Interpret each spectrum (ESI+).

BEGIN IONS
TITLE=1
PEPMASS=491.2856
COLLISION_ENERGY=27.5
55.0551 25 C4H7+
57.0343 26 C3H5O+
67.0551 29 C5H7+
69.0344 44 C4H5O+
73.0292 54 C3H5O2+
81.0706 60 C6H9+
85.0291 77 C4H5O2+
93.0706 28 C7H9+
95.0862 84 C7H11+
97.0290 57 C5H5O2+
97.1018 49 C7H13+
109.1016 91 C8H13+
115.0394 45 C5H7O3+
121.0651 29 C8H9O+
123.1171 100 C9H15+
137.1324 31 C10H17+
177.1640 28 C13H21+
179.1794 62 C13H23+
197.1902 100 C13H25O+
305.2113 29
323.2223 29 C19H31O4+ loss of C5H12O6
359.2427 52 C19H35O6+ loss of C5H8O4
END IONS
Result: Tentative composition C24H43O10+. Confidence 0.80.

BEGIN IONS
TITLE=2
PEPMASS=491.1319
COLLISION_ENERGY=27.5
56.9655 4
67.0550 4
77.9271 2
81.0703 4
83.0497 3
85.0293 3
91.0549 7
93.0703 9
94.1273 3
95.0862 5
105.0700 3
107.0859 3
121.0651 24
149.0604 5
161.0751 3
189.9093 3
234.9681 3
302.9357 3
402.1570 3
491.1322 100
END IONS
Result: Low-mass fragments fit 121.0651 C8H9O+, 107.0859 C8H11+, 105.0700 C8H9+, 95.0862 C7H11+, 93.0703 C7H9+, 91.0549 C7H7+, 83.0497 C5H7O+, 81.0703 C6H9+.

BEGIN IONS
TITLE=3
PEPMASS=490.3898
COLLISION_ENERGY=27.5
67.0549 18 C5H7+
81.0707 29 C6H9+
93.0706 27 C7H9+
95.0862 43 C7H11+
98.9846 19
105.0704 21 C8H9+
107.0860 39 C8H11+
109.1017 26 C8H13+
119.0858 35 C9H11+
121.1015 24 C9H13+
133.1015 32 C10H13+
147.1170 27 C11H15+
159.1169 16 C12H15+
175.1482 20 C13H19+
177.1643 30 C13H21+
189.1638 54 C14H21+
203.1796 66 C15H23+
205.1591 41 C14H21O+
207.1747 30 C14H23O+
336.2619 26
409.3470 100 C29H45O+ loss of CH7NO3
437.3409 19
END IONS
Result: [M+NH4]+ of C30H48O4; probably Maslinic acid, CC1(C)CCC2(C(=O)O)CCC3(C)C(=CCC4C5(C)CC(O)C(O)C(C)(C)C5CCC43C)C2C1 or a near isomer. Likely class: Prenol lipids. Confidence 0.77.
Ranked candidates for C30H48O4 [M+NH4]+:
Maslinic acid, CC1(C)CCC2(C(=O)O)CCC3(C)C(=CCC4C5(C)CC(O)C(O)C(C)(C)C5CCC43C)C2C1 (32%)
Corosolic acid, CC1CCC2(C(=O)O)CCC3(C)C(=CCC4C5(C)CC(O)C(O)C(C)(C)C5CCC43C)C2C1C (20%)
other (48%)

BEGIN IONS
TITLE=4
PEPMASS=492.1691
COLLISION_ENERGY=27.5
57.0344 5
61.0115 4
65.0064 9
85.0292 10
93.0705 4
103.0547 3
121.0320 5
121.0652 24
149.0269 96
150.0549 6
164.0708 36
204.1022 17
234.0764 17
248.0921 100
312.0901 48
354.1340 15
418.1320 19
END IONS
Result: Candidate ion formulas, none certain: C24H30NO8S+ (90% of fragment height). Assuming C24H30NO8S+: main product ions: 418.1320 C21H24NO6S+, 354.1340 C20H20NO5+, 312.0901 C14H18NO5S+, 248.0921 C13H14NO4+, 234.0764 C12H12NO4+, 204.1022 C12H14NO2+, 164.0708 C9H10NO2+, 150.0549 C8H8NO2+, 149.0269 C5H9O3S+, 121.0652 C8H9O+, 121.0320 C4H9O2S+, 85.0292 C4H5O2+, 65.0064 CH5OS+, 61.0115 C2H5S+, 57.0344 C3H5O+.

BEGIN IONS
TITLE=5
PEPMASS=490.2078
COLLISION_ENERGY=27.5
73.0292 10 C3H5O2+
85.0291 7 C4H5O2+
91.0549 21 C7H7+
93.0706 23 C7H9+
103.0548 22 C8H7+
121.0652 100 C8H9O+
146.0602 10 C9H8NO+
164.0707 17 C9H10NO2+
178.0867 21 C10H12NO2+
218.0446 9 C11H8NO4+
236.0556 10 C11H10NO5+
250.0712 36 C12H12NO5+
252.0869 55 C12H14NO5+
278.0662 12 C13H12NO6+
292.1175 10
294.0974 19 C14H16NO6+ loss of C11H16O3
294.1338 34 C15H20NO5+ loss of C10H12O4
296.0771 14 C13H14NO7+ loss of C12H18O2
320.1134 8 C16H18NO6+ loss of C9H14O3
338.0866 43
338.1241 45 C16H20NO7+ loss of C9H12O2
490.2097 56 C25H32NO9+ (precursor)
END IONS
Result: Tentative composition C25H32NO9+. Confidence 0.80.

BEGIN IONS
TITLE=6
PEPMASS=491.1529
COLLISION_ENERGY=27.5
69.0708 1
81.0705 1 C6H9+
91.0548 1 C7H7+
93.0704 1 C7H9+
95.0861 1 C7H11+
109.1016 1 C8H13+
123.1172 1
137.0601 1 C8H9O2+
159.0419 1
323.0741 1
331.0782 1
355.1024 1
459.1266 18 C21H24NaO10+ loss of CH4O
491.1527 100 C22H28NaO11+ (precursor)
END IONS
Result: Tentative composition C22H28NaO11+. Confidence 0.79.

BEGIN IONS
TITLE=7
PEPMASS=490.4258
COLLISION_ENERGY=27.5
69.0707 7 C5H9+
93.0704 6 C7H9+
95.0863 13 C7H11+
107.0860 11 C8H11+
109.1017 8 C8H13+
119.0862 6 C9H11+
121.1017 9 C9H13+
133.1016 6 C10H13+
135.1169 7 C10H15+
147.1168 6 C11H15+
163.1483 10 C12H19+
181.1592 13 C12H21O+
187.1483 7 C14H19+
201.1642 14 C15H21+
203.1795 13 C15H23+
219.1747 18 C15H23O+
237.1845 13
391.3354 9
409.3466 86 C29H45O+ loss of C2H11NO2
427.3572 30 C29H47O2+ loss of C2H9NO
445.3687 70 C29H49O3+ loss of C2H7N
490.4260 100 C31H56NO3+ (precursor)
END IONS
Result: Ion C31H56NO3+, likely [M+NH4]+ of C31H52O3; structure open. Confidence 0.82.

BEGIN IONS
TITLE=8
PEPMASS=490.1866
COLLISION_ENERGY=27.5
53.0395 3 C4H5+
79.0549 18 C6H7+
91.0549 9 C7H7+
93.0705 13 C7H9+
95.0497 4 C6H7O+
103.0547 58 C8H7+
105.0703 3 C8H9+
107.0496 23 C7H7O+
121.0651 47 C8H9O+
131.0494 18 C9H7O+
144.0445 3 C9H6NO+
146.0604 4 C9H8NO+
176.0709 9 C10H10NO2+
178.0864 16 C10H12NO2+
204.0655 5 C11H10NO3+
222.0764 3 C11H12NO4+
310.0893 5
324.1234 10 C19H18NO4+ loss of C9H10O3
326.1391 8 C19H20NO4+ loss of C9H8O3
352.1179 9 C20H18NO5+ loss of C8H10O2
370.1286 12 C20H20NO6+ loss of C8H8O
490.1864 100 C28H28NO7+ (precursor)
END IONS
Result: Tentative composition C28H28NO7+. Confidence 0.81.
Ranked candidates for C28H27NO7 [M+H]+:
COc1ccccc1CN1COc2ccc3c(c2C1)OC(=Cc1cc(OC)c(OC)c(OC)c1)C3=O (5%)
COc1cccc(CN2COc3ccc4c(c3C2)OC(=Cc2cc(OC)c(OC)c(OC)c2)C4=O)c1 (4%)
COc1ccc(CN2COc3ccc4c(c3C2)OC(=Cc2cc(OC)c(OC)c(OC)c2)C4=O)cc1 (3%)
other (88%)

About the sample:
Source given for the study: Osmanthus fragrans
MS platform: Q Exactive
Study: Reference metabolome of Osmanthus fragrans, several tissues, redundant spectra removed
